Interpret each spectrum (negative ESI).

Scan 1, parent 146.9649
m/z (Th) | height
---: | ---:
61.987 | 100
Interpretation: Reads as inorganic or metal-containing ion. This scan alone may not settle the call. (p = 0.70). Observed at 3.5 min. Energy setting: 30.

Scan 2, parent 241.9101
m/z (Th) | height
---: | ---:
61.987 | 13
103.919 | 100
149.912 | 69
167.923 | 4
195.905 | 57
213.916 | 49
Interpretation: Reads as inorganic or metal-containing ion. (p = 0.80) The spectrum may be mixed. Observed at 3.5 min. Energy setting: 30.

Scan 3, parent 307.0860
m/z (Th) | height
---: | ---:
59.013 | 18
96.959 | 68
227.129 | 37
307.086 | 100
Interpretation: Precursor loses SO3 to 227.129. Fragments with one fitting formula: 59.013 C2H3O2-. No confident formula. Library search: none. Observed at 3.5 min. Energy setting: 30.

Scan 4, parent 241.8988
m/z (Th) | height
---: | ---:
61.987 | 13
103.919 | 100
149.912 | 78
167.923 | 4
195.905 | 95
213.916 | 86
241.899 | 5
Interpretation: Reads as inorganic or metal-containing ion. (p = 0.80). Observed at 3.5 min. Energy setting: 30.

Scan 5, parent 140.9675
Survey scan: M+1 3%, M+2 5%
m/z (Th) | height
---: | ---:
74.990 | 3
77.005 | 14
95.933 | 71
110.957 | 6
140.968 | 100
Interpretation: Reads as inorganic or metal-containing ion. (p = 0.80). Observed at 3.5 min. Energy setting: 30.

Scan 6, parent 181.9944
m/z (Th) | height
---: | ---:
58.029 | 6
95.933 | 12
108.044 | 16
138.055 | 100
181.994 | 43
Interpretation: Ion formula probably C4H8NO3S2-. Much of the strong signal is not assigned to this ion. The spectrum may be mixed. Observed at 3.5 min. Energy setting: 30.

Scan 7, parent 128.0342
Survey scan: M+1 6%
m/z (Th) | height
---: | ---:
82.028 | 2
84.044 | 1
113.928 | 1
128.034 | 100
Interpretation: Ion formula C5H6NO3-; adduct and structure open. This scan alone may not settle the call. (p = 0.97). Observed at 3.5 min. Energy setting: 30.
Peak formulas, by exact mass: 128.034 precursor; 84.044 C4H6NO- (CO2 lost); 82.028 C4H4NO- (CH2O2 lost)

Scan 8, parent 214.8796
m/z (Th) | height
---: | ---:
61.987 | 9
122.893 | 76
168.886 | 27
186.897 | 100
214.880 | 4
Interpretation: Reads as inorganic or metal-containing ion. (p = 0.80). Observed at 3.5 min. Energy setting: 30.

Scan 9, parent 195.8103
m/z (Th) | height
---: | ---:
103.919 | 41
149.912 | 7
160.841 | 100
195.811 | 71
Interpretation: Reads as inorganic or metal-containing ion. This scan alone may not settle the call. (p = 0.78). Observed at 3.5 min. Energy setting: 30.

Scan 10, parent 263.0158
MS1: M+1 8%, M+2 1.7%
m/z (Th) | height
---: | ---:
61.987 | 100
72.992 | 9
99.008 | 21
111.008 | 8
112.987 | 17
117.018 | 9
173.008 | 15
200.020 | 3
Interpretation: Ion formula probably C7H7N2O9-. (p = 0.70). Observed at 3.5 min. Energy setting: 30.
Peak formulas, by exact mass: 173.008 C6H5O6- (CH2N2O3 lost); 117.018 C4H5O4-; 112.987 C4HO4-; 111.008 C5H3O3-; 99.008 C4H3O3-; 72.992 C2HO3-

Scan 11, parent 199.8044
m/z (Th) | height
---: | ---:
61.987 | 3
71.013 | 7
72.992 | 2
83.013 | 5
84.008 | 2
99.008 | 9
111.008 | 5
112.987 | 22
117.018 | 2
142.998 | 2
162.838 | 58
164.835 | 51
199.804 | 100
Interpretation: Reads as inorganic or metal-containing ion. (p = 0.80). Observed at 3.6 min. Energy setting: 30.

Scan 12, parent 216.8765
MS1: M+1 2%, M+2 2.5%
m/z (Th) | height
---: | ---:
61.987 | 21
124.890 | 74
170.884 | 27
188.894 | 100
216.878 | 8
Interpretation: Reads as inorganic or metal-containing ion. (p = 0.80). Observed at 3.6 min. Energy setting: 30.

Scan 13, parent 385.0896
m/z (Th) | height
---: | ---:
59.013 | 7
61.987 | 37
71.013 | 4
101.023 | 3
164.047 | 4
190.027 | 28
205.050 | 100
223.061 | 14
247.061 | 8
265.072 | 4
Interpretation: Fragments with one fitting formula: 59.013 C2H3O2-. No confident formula. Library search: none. The spectrum may be mixed. Observed at 3.6 min. Energy setting: 30.

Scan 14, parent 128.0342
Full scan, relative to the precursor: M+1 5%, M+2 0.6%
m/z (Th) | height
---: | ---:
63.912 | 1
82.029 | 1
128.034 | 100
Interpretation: Ion formula C5H6NO3-; adduct and structure open. This scan alone may not settle the call. (p = 0.97). Observed at 3.6 min. Energy setting: 30.
Peak formulas, by exact mass: 128.034 precursor; 82.029 C4H4NO- (CH2O2 lost)

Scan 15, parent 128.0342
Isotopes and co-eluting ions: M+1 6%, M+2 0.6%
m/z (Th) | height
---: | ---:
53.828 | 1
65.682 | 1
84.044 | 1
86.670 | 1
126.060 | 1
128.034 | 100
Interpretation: Ion formula probably C5H6NO3-. This scan alone may not settle the call. Observed at 3.7 min. Energy setting: 30.

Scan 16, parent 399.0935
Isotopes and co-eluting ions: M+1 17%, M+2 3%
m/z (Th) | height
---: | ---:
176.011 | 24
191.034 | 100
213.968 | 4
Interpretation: [M+HCOO]- of C16H18O9; probably Scopolin, COc1cc2ccc(=O)oc2cc1OC1OC(CO)C(O)C(O)C1O or a near isomer. Class: Coumarins and derivatives. (p = 0.81). Observed at 3.7 min. Energy setting: 30.
Peak formulas, by exact mass: 191.034 C10H7O4-
Structure candidates for C16H18O9 [M+HCOO]-, most likely first: Scopolin, COc1cc2ccc(=O)oc2cc1OC1OC(CO)C(O)C(O)C1O: 0.32; Magnolioside, COc1cc2oc(=O)ccc2cc1OC1OC(CO)C(O)C(O)C1O: 0.08; none of these: 0.60

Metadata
Species: Arabidopsis thaliana
Acquired on: Thermo Q Exactive HF hybrid Orbitrap
Material: plant tissue
Method: HILIC amide, negative mode
Project: Arabidopsis Nit1 knockout metabolomics
